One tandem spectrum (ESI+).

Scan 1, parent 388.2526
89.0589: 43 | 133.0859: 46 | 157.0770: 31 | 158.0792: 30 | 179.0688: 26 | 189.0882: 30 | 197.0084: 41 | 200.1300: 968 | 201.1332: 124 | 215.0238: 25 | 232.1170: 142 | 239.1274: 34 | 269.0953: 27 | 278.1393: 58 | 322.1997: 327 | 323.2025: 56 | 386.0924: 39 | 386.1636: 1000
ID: Tentative composition C16H38NO9+. A better scan would help confirm this. RT = 2.9 min

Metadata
Species: Homo sapiens
MS platform: maXis
Study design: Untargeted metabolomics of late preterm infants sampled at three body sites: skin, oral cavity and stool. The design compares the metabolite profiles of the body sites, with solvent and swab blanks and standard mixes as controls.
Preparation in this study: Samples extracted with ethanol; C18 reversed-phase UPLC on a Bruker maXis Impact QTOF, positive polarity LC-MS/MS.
Sample metadata: clinical group: healthy late preterm infant; material: oral cavity swab; method: C18 RP-UPLC maXis Impact positive mode
